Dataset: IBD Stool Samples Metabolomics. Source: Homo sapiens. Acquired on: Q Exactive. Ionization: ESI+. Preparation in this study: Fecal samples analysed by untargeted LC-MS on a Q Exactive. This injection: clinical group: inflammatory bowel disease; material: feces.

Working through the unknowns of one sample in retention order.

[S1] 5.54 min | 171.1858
strong (>30%): 100.1122 [C6H14N+ loss of C4H9N]
medium (5-30%): 72.0447 72.0811 [C4H10N+ loss of C6H13N] 86.0965 [C5H12N+ loss of C5H11N] 88.9527 89.0710 111.0808 113.1076 [C6H13N2+ loss of C4H10] 128.1439 [C8H18N+ loss of C2H5N] 142.1469 171.1860 [C10H23N2+ (precursor)]
weak (<5%): 83.0856 101.1157 109.1015 149.9408 150.0147
Assignment: C10H23N2+; most likely C10H22N2 as [M+H]+. No structure assigned.
Chance of each structure for C10H22N2 [M+H]+: N,N,N',N'-tetraethylethene-1,2-diamine, CCN(C=CN(CC)CC)CC 0.17; none of these 0.83

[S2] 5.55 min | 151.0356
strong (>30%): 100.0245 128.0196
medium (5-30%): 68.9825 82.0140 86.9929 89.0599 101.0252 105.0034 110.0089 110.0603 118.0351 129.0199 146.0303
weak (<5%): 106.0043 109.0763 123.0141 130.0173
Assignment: Reads as magnesium adduct ion (MgC5H7N2O2+).

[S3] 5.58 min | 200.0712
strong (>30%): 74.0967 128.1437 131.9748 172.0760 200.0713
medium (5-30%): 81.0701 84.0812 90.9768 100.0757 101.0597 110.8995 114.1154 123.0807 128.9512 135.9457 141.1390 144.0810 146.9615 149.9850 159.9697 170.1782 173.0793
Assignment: Best ion formula, uncertain: C12H10NO2+. This spectrum alone may not be enough to confirm it. Some main peaks are unassigned, so the spectrum may be mixed.

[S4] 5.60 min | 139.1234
strong (>30%): 139.1235 [C8H15N2+ (precursor)]
medium (5-30%): 74.0968 [C4H12N+ loss of C4H3N] 98.0966 [C6H12N+ loss of C2H3N] 111.0919 [C6H11N2+ loss of C2H4] 116.9722
weak (<5%): 56.9653 57.9353 70.0655 [C4H8N+ loss of C4H7N] 72.0811 [C4H10N+ loss of C4H5N] 72.9374 81.0702 [C6H9+ loss of C2H6N2] 95.0605 [C5H7N2+ loss of C3H8] 96.0809 [C6H10N+ loss of C2H5N] 97.0762 [C5H9N2+ loss of C3H6] 98.0601 98.9615 110.0840 113.9640 121.0400 124.1125 125.1077 [C7H13N2+ loss of CH2] 131.9746
Assignment: Best ion formula, uncertain: C8H15N2+. This scan alone may not settle the call.

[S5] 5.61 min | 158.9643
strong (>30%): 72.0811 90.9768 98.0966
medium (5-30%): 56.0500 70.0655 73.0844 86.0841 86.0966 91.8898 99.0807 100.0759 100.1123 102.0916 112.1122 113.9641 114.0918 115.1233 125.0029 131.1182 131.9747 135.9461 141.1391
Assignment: No confident formula. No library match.

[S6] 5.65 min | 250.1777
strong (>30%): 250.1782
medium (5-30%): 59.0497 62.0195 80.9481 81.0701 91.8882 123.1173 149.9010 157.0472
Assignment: Ion formula C13H25NNaO2+; adduct and structure open. This ion alone may not settle the call.

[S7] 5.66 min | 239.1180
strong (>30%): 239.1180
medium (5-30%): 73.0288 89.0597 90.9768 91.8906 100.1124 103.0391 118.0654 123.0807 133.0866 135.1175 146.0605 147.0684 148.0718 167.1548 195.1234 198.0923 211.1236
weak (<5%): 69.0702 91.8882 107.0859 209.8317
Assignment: Best ion formula, uncertain: C15H15N2O+. This scan alone may not settle the call.

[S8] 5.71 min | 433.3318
strong (>30%): 161.1327 [C12H17+] 255.2110 [C19H27+] 273.2216 [C19H29O+]
medium (5-30%): 85.0650 [C5H9O+] 113.0599 [C6H9O2+] 147.1172 [C11H15+] 256.2144 274.2249 357.2793 [C24H37O2+ loss of C3H8O2] 415.3212 [C27H43O3+ loss of H2O] 416.3246 433.3316 [C27H45O4+ (precursor)]
weak (<5%): 121.1016 145.1017 159.1170 [C12H15+] 162.1358 173.1329
Assignment: Tentatively Barbourgenin, CC1C2C(CC3C4CCC5CC(O)CCC5(C)C4CCC32C)OC12CCC(CO)CO2 or a related isomer (C27H44O4, [M+H]+).
